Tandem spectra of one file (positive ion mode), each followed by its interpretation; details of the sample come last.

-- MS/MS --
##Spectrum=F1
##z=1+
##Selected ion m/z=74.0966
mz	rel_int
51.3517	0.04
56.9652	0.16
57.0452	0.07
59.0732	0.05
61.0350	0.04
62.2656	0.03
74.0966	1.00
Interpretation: Ion formula probably C4H12N+. Retention time: 244 s.

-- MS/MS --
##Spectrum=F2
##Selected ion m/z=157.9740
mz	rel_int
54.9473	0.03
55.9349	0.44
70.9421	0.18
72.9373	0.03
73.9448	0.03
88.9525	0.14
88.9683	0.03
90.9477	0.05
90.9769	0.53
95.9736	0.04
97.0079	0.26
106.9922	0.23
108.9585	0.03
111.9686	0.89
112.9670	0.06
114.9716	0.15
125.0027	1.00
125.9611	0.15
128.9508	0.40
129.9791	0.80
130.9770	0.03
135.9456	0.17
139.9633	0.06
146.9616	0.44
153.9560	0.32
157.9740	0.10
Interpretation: Likely inorganic or metal-containing ion. Confidence 0.80. Retention time: 246 s.

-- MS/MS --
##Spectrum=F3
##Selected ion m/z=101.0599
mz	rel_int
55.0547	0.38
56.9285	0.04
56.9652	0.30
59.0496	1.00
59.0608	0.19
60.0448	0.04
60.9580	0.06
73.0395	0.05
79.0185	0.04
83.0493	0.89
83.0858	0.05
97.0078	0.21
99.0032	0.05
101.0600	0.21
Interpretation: Tentatively 5-valerolactone, O=C1CCCCO1 (C5H8O2, [M+H]+). Confidence 0.61. Retention time: 246 s.
Peak assignments: 101.0600: C5H9O2+ precursor; 83.0493: C5H7O+ (loss of H2O); 59.0496: C3H7O+ (loss of C2H2O); 55.0547: C4H7+ (loss of CH2O2)
Chance of each structure for C5H8O2 [M+H]+: 5-valerolactone, O=C1CCCCO1 (0.61); Gamma-Valerolactone, CC1CCC(=O)O1 (0.05); something else (0.34)

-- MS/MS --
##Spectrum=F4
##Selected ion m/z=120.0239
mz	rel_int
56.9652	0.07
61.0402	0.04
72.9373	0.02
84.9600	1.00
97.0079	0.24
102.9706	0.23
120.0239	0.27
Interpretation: Likely inorganic or metal-containing ion. Confidence 0.80. Retention time: 258 s.

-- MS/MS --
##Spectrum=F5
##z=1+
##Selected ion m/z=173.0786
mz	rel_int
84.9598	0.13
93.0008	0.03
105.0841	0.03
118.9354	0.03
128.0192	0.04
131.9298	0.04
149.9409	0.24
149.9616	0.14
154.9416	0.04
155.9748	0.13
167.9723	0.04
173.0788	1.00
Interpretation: The ion is C6H14NaO4+. This ion alone may not settle the call. Retention time: 268 s.

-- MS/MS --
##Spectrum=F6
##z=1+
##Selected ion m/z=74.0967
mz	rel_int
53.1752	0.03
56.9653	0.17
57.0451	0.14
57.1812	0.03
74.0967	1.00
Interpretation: Ion formula probably C4H12N+. This scan alone may not settle the call. Retention time: 272 s.

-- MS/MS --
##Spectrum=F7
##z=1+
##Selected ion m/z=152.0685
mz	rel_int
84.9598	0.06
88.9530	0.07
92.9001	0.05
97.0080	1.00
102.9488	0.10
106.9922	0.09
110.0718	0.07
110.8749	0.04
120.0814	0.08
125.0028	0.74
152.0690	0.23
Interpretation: Unassigned. Retention time: 274 s.

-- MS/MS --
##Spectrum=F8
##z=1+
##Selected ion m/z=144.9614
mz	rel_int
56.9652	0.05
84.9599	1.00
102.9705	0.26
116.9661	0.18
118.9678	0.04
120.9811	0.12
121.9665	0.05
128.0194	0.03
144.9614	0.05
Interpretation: Likely inorganic or metal-containing ion. Confidence 0.80. Retention time: 275 s.

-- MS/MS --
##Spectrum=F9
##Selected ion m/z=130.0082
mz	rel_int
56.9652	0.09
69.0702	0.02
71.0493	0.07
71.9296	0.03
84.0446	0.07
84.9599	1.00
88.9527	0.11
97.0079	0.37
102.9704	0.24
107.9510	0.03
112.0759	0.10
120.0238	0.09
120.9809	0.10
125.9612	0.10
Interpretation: Unassigned. Retention time: 276 s.

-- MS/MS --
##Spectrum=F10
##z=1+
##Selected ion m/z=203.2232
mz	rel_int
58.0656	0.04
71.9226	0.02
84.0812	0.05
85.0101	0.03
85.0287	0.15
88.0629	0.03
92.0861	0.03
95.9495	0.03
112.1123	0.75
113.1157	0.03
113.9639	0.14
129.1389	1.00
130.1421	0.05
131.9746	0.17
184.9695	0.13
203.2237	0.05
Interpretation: Spermine, NCCCNCCCCNCCCN or a close isomer (C10H26N4, [M+H]+). Some main peaks are unassigned, so the spectrum may be mixed. Retention time: 279 s.

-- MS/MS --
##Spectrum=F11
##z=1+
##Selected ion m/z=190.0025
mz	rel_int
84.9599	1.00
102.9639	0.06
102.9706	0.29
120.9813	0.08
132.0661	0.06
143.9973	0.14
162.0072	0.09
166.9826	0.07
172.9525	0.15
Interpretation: Likely inorganic or metal-containing ion. Confidence 0.80. Retention time: 288 s.

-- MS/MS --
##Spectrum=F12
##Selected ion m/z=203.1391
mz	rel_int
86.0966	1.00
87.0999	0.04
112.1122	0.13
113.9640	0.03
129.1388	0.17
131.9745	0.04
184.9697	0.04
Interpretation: C9H19N2O3+; most likely C9H18N2O3 as [M+H]+. No structure assigned. Confidence 0.73. Retention time: 302 s.
Peak assignments: 129.1388: C7H17N2+ (loss of C2H2O3); 112.1122: C7H14N+ (loss of C2H5NO3); 86.0966: C5H12N+
Chance of each structure for C9H18N2O3 [M+H]+: Leu-ala, CC(C)CC(N)C(=O)NC(C)C(=O)O (0.23); Ala-Ile, CCC(C)C(NC(=O)C(C)N)C(=O)O (0.05); Ala-Leu, CC(C)CC(NC(=O)C(C)N)C(=O)O (0.04); something else (0.68)

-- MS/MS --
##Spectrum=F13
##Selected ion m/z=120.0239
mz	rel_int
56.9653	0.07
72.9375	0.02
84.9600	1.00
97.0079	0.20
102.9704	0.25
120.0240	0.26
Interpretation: Likely inorganic or metal-containing ion. Confidence 0.80. Retention time: 306 s.

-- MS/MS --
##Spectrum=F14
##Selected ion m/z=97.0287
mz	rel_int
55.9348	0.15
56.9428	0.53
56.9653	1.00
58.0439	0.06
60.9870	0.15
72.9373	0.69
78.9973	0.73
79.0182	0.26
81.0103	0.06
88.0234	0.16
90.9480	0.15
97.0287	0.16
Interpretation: Precursor loses H2O to 79.0182. Retention time: 321 s.

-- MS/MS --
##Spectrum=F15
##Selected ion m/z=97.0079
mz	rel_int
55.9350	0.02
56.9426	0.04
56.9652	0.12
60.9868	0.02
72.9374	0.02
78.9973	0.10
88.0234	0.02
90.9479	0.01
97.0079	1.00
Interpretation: Precursor loses H2O to 78.9973, 2 H2O to 60.9868. Retention time: 324 s.

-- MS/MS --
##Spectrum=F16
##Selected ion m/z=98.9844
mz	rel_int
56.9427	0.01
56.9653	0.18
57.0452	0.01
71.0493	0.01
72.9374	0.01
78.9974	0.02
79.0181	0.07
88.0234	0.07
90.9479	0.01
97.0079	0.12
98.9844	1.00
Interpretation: No annotation. Retention time: 325 s.

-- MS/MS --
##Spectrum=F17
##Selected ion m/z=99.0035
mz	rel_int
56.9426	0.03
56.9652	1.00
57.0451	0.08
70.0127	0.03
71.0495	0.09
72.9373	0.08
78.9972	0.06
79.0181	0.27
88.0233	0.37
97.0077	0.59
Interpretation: No annotation. Retention time: 326 s.

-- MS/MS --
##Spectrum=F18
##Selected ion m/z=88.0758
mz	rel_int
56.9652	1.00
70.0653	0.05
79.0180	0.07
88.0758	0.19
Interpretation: Ion formula probably C4H10NO+. Some main peaks are unassigned, so the spectrum may be mixed. Retention time: 327 s.

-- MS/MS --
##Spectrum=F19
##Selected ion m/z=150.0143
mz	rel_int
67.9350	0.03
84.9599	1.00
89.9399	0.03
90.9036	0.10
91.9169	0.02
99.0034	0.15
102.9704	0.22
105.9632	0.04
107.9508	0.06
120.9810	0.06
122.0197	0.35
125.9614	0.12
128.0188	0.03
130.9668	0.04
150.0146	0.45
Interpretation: Likely inorganic or metal-containing ion. Confidence 0.80. Retention time: 332 s.

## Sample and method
Run details: method: positive mode, data-dependent MS2, Q Exactive; run type: pooled QC
Dataset: Metabolomics Workbench ST000288 - GNPS - Metabolomic profiling of AML Cell Lines
